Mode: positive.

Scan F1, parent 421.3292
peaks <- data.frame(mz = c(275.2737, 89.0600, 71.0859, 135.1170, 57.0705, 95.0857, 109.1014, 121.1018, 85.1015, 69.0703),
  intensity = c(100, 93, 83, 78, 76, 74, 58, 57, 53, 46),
  ann = c("C20H35+", NA, "C5H11+", "C10H15+", "C4H9+", "C7H11+", "C8H13+", NA, "C6H13+", "C5H9+"))
-> Tentative composition C26H45O4+. This scan alone may not settle the call. Retention time: 8.4 min.

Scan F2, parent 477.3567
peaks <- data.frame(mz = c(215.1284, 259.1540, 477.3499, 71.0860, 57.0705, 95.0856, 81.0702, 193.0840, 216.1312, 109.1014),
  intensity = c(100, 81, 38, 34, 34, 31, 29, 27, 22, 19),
  ann = c("C11H19O4+", "C13H23O5+", NA, "C5H11+", "C4H9+", "C7H11+", "C6H9+", NA, NA, "C8H13+"))
-> Tentative composition C29H49O5+. Retention time: 8.4 min.

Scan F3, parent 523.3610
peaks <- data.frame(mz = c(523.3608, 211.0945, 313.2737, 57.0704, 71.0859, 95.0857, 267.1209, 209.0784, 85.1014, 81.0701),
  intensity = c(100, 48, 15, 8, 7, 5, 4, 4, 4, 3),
  ann = c("C28H52NaO7+ (precursor)", "C9H16NaO4+", "C19H37O3+", "C4H9+", "C5H11+", "C7H11+", "C12H20NaO5+", "C9H14NaO4+", "C6H13+", "C6H9+"))
-> Tentative composition C28H52NaO7+. Retention time: 8.4 min.

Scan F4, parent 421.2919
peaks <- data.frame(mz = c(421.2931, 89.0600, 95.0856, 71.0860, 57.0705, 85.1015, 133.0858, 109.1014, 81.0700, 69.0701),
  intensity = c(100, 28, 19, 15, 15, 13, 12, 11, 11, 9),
  ann = c("C23H42NaO5+ (precursor)", NA, "C7H11+", "C5H11+", "C4H9+", "C6H13+", NA, "C8H13+", "C6H9+", "C5H9+"))
-> A weak lead: MG 20:2;O, C23H42O5, [M+Na]+. Retention time: 8.4 min.

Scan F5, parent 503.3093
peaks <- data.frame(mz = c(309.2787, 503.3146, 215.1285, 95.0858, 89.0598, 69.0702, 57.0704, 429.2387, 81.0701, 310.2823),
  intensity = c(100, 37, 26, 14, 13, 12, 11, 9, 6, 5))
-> Small ions: 95.0858 C7H11+, 89.0598 C4H9O2+, 81.0701 C6H9+, 69.0702 C5H9+, 57.0704 C4H9+. Formula candidates: C21H48N2O9P+ (score 0.12, explains 91%). Retention time: 8.4 min.

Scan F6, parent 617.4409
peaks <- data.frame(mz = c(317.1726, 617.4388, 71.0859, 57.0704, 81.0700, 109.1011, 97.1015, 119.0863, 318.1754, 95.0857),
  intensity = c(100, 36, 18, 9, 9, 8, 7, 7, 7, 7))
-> Small ions: 119.0863 C9H11+, 109.1011 C8H13+, 97.1015 C7H13+, 95.0857 C7H11+, 81.0700 C6H9+, 71.0859 C5H11+, 57.0704 C4H9+. Retention time: 8.4 min.

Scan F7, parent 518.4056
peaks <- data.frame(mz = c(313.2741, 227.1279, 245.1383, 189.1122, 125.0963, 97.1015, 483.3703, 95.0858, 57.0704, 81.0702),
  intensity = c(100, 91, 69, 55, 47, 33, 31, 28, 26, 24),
  ann = c("C19H37O3+", "C12H19O4+", "C12H21O5+", "C9H17O4+", NA, "C7H13+", "C28H51O6+ loss of H2O + NH3", "C7H11+", "C4H9+", "C6H9+"))
-> Tentative composition C28H56NO7+. Retention time: 8.4 min.

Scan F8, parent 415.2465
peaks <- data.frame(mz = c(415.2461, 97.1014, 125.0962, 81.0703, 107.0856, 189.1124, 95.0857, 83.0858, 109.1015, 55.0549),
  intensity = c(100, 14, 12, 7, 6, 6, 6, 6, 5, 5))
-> Small ions: 109.1015 C8H13+, 107.0856 C8H11+, 97.1014 C7H13+, 95.0857 C7H11+, 83.0858 C6H11+, 81.0703 C6H9+, 55.0549 C4H7+. Formula candidates: C25H35O5+ (score 0.38, explains 96%). Retention time: 8.4 min.

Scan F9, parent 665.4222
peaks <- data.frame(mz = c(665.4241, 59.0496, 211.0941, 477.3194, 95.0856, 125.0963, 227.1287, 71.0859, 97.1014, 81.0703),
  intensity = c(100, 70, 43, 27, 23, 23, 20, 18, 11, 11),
  ann = c("C35H62NaO10+ (precursor)", "C3H7O+", "C9H16NaO4+", "C26H46NaO6+", "C7H11+", NA, "C12H19O4+", "C5H11+", "C7H13+", "C6H9+"))
-> Tentative composition C35H62NaO10+. Retention time: 8.4 min.

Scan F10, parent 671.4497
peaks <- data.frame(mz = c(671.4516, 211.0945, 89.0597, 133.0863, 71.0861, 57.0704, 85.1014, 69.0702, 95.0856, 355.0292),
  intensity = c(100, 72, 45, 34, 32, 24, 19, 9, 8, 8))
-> Small ions: 95.0856 C7H11+, 89.0597 C4H9O2+, 85.1014 C6H13+, 71.0861 C5H11+, 69.0702 C5H9+, 57.0704 C4H9+. Formula candidates: C38H64NaO8+ (score 0.40, explains 80%). Retention time: 8.4 min.

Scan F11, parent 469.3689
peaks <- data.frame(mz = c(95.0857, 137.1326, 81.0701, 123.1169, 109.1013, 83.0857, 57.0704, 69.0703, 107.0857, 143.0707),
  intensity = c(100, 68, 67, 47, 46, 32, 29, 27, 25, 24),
  ann = c("C7H11+", "C10H17+", "C6H9+", "C9H15+", "C8H13+", "C6H11+", "C4H9+", "C5H9+", "C8H11+", "C7H11O3+"))
-> Tentative composition C31H49O3+. This scan alone may not settle the call. Retention time: 8.4 min.

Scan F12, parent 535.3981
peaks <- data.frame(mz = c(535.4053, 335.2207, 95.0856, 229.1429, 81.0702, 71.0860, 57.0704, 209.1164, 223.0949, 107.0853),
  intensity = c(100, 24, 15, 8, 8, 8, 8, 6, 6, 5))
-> Small ions: 107.0853 C8H11+, 95.0856 C7H11+, 81.0702 C6H9+, 71.0860 C5H11+, 57.0704 C4H9+. Retention time: 8.4 min.

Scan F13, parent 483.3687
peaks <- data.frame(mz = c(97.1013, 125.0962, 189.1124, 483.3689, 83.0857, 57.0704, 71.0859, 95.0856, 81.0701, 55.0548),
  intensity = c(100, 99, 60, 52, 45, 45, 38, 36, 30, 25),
  ann = c("C7H13+", NA, "C9H17O4+", "C28H51O6+ (precursor)", "C6H11+", "C4H9+", "C5H11+", "C7H11+", "C6H9+", "C4H7+"))
-> Tentative composition C28H51O6+. This ion alone may not settle the call. Retention time: 8.4 min.

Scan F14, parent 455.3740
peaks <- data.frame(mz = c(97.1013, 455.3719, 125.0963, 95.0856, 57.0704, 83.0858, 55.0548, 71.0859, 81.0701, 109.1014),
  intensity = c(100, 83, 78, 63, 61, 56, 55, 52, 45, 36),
  ann = c("C7H13+", "C27H51O5+ (precursor)", NA, "C7H11+", "C4H9+", "C6H11+", "C4H7+", "C5H11+", "C6H9+", "C8H13+"))
-> Tentative composition C27H51O5+. Retention time: 8.5 min.

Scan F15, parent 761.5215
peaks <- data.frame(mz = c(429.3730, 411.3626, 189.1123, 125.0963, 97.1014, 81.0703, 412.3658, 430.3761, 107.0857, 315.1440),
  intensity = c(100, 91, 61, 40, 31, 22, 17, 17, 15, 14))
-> Small ions: 107.0857 C8H11+, 97.1014 C7H13+, 81.0703 C6H9+. Retention time: 8.5 min.

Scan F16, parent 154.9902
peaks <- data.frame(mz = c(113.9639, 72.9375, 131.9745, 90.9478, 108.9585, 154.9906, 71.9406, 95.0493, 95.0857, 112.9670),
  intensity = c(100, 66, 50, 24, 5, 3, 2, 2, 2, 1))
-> Likely inorganic or metal-containing ion. Retention time: 8.5 min.

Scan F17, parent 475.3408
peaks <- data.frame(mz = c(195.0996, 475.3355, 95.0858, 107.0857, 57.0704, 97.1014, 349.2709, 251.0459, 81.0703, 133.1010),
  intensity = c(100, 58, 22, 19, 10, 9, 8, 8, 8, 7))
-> Small ions: 107.0857 C8H11+, 97.1014 C7H13+, 95.0858 C7H11+, 81.0703 C6H9+, 57.0704 C4H9+. Retention time: 8.5 min.

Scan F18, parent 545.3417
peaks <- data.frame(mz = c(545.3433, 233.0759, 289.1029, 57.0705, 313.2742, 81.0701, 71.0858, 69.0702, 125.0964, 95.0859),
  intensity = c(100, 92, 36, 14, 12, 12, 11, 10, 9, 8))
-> Small ions: 95.0859 C7H11+, 81.0701 C6H9+, 71.0858 C5H11+, 69.0702 C5H9+, 57.0705 C4H9+. Retention time: 8.5 min.

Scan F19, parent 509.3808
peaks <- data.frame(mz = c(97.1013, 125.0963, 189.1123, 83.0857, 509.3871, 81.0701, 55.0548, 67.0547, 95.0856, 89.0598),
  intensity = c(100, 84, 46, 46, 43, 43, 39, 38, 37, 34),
  ann = c("C7H13+", NA, "C9H17O4+", "C6H11+", "C30H53O6+ (precursor)", "C6H9+", "C4H7+", "C5H7+", "C7H11+", NA))
-> Tentative composition C30H53O6+. Retention time: 8.5 min.

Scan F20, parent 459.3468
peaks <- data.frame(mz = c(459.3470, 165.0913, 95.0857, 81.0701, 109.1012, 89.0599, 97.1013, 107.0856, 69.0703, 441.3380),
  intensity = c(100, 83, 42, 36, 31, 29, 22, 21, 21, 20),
  ann = c("C29H47O4+ (precursor)", "C10H13O2+", "C7H11+", "C6H9+", "C8H13+", NA, "C7H13+", "C8H11+", "C5H9+", "C29H45O3+ loss of H2O"))
-> Ion formula C29H47O4+; adduct and structure open. This scan alone may not settle the call. Retention time: 8.5 min.

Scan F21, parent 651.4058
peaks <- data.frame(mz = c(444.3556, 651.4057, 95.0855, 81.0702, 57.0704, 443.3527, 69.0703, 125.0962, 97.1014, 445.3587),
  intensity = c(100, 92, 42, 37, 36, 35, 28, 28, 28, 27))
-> Small ions: 97.1014 C7H13+, 95.0855 C7H11+, 81.0702 C6H9+, 69.0703 C5H9+, 57.0704 C4H9+. Formula candidates: C31H59N2O12+ (score 0.13, explains 90%). Retention time: 8.5 min.

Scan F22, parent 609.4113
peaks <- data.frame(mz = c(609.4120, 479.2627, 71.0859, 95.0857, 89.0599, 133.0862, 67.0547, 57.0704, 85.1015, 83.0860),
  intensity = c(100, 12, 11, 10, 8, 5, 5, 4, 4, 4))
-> Small ions: 95.0857 C7H11+, 89.0599 C4H9O2+, 85.1015 C6H13+, 83.0860 C6H11+, 71.0859 C5H11+, 67.0547 C5H7+, 57.0704 C4H9+. Retention time: 8.5 min.

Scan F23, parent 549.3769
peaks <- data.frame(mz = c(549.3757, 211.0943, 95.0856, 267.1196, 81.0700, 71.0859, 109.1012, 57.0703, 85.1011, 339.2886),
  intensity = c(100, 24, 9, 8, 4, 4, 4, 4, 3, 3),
  ann = c("C30H54NaO7+ (precursor)", "C9H16NaO4+", "C7H11+", NA, "C6H9+", "C5H11+", "C8H13+", "C4H9+", "C6H13+", NA))
-> Tentative composition C30H54NaO7+. Retention time: 8.5 min.

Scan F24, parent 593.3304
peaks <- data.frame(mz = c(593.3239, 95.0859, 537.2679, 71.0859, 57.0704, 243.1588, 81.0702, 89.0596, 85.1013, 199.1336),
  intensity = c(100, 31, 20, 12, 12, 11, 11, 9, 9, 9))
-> Precursor loses C4H8 to 537.2679. Small ions: 95.0859 C7H11+, 89.0596 C4H9O2+, 85.1013 C6H13+, 81.0702 C6H9+, 71.0859 C5H11+, 57.0704 C4H9+. Retention time: 8.5 min.

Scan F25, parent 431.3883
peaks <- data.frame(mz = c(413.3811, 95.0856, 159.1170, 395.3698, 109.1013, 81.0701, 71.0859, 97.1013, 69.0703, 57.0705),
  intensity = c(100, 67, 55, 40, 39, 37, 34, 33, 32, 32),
  ann = c(NA, "C7H11+", "C12H15+", NA, "C8H13+", "C6H9+", "C5H11+", "C7H13+", "C5H9+", "C4H9+"))
-> Likely formula C29H50O2 ([M+H]+, ion C29H51O2+). Retention time: 8.5 min.
Chance of each structure for C29H50O2 [M+H]+: 0.19 Stigmast-4-ene-3,6-diol, CCC(CCC(C)C1CCC2C3CC(O)C4=CC(O)CCC4(C)C3CCC12C)C(C)C; 0.04 CCC(CCC(C)C1CCC2C3CC4OC45CC(O)CCC5(C)C3CCC12C)C(C)C; 0.04 24-Ethylcholest-14-ene-3,16-diol, CCC(CCC(C)C1C(O)C=C2C3CCC4CC(O)CCC4(C)C3CCC21C)C(C)C; 0.73 none of these

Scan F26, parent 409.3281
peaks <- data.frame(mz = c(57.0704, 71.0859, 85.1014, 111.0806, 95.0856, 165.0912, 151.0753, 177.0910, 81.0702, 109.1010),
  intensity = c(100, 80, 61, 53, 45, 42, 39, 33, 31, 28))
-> Small ions: 111.0806 C7H11O+, 109.1010 C8H13+, 95.0856 C7H11+, 85.1014 C6H13+, 81.0702 C6H9+, 71.0859 C5H11+, 57.0704 C4H9+. Retention time: 8.6 min.

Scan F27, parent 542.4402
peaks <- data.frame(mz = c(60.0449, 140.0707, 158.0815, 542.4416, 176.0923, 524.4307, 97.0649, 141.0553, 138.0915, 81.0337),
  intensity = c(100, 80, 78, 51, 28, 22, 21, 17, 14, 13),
  ann = c("C2H6NO+", "C7H10NO2+", "C7H12NO3+", "C31H60NO6+ (precursor)", "C7H14NO4+", "C31H58NO5+ loss of H2O", "C6H9O+", "C7H9O3+", "C8H12NO+", "C5H5O+"))
-> Tentative composition C31H60NO6+. This scan alone may not settle the call. Retention time: 8.6 min.

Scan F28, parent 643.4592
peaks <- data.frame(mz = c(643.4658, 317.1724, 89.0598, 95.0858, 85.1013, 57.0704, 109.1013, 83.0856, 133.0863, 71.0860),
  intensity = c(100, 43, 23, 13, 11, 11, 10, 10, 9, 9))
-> Small ions: 109.1013 C8H13+, 95.0858 C7H11+, 89.0598 C4H9O2+, 85.1013 C6H13+, 83.0856 C6H11+, 71.0860 C5H11+, 57.0704 C4H9+. Retention time: 8.6 min.

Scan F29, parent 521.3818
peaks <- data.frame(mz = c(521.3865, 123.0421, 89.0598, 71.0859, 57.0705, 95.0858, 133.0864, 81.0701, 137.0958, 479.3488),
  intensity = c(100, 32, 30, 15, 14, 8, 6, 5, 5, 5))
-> Small ions: 95.0858 C7H11+, 89.0598 C4H9O2+, 81.0701 C6H9+, 71.0859 C5H11+, 57.0705 C4H9+. Formula candidates: C29H54NaO6+ (score 0.10, explains 81%). Retention time: 8.6 min.

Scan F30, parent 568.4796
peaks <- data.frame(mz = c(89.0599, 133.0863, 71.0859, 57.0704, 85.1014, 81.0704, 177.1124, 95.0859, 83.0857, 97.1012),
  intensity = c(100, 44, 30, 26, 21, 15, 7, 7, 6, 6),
  ann = c(NA, NA, "C5H11+", "C4H9+", "C6H13+", "C6H9+", NA, "C7H11+", "C6H11+", "C7H13+"))
-> Tentatively CCCCCCCCCCCCCCCCOCCOCCOCCOCCOCCOCCOCCO or a related isomer (C30H62O8, [M+NH4]+). Likely class: Organooxygen compounds. Retention time: 8.6 min.
Chance of each structure for C30H62O8 [M+NH4]+: 0.64 CCCCCCCCCCCCCCCCOCCOCCOCCOCCOCCOCCOCCO; 0.36 none of these

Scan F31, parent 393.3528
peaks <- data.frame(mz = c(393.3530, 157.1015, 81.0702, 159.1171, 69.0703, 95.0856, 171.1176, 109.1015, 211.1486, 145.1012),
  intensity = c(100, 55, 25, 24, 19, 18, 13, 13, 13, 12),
  ann = c("C29H45+ (precursor)", "C12H13+", "C6H9+", "C12H15+", "C5H9+", "C7H11+", "C13H15+", "C8H13+", "C16H19+", "C11H13+"))
-> Likely formula C29H48O2 ([M+H-2H2O]+, ion C29H45+). This scan alone may not settle the call. Retention time: 8.6 min.

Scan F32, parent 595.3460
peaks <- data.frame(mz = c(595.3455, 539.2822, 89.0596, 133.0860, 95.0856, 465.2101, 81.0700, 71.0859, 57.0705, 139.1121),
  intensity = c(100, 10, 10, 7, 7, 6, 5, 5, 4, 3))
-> Small ions: 139.1121 C9H15O+, 95.0856 C7H11+, 89.0596 C4H9O2+, 81.0700 C6H9+, 71.0859 C5H11+, 57.0705 C4H9+. Formula candidates: C30H52NaO10+ (score 0.21, explains 97%). Retention time: 8.7 min.

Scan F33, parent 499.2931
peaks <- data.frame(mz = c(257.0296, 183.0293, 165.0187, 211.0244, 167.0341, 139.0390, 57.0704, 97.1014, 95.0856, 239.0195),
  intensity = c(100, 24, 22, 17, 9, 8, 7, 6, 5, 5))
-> Small ions: 139.0390 C7H7O3+, 97.1014 C7H13+, 95.0856 C7H11+, 57.0704 C4H9+. Formula candidates: C23H47O9S+ (score 0.11, explains 96%). Retention time: 8.7 min.

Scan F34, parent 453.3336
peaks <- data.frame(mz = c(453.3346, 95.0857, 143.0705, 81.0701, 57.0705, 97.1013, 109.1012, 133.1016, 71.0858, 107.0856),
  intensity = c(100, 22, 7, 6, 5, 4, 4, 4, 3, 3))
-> Small ions: 143.0705 C7H11O3+, 109.1012 C8H13+, 107.0856 C8H11+, 97.1013 C7H13+, 95.0857 C7H11+, 81.0701 C6H9+, 71.0858 C5H11+, 57.0705 C4H9+. Formula candidates: C23H50O6P+ (score 0.36, explains 92%); C25H45N2O5+ (score 0.17, explains 92%). Retention time: 8.7 min.

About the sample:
Source: Homo sapiens
Mass spectrometer: Q Exactive
Study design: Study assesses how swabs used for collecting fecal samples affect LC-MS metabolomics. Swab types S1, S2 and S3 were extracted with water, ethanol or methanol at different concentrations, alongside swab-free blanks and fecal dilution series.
Extract: 90% methanol
Material: feces
Swab type: S3
Method: C18 RP-UHPLC Q Exactive positive
Title: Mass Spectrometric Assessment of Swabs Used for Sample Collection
Keywords: Swab, metabolomics, GNPS, feces
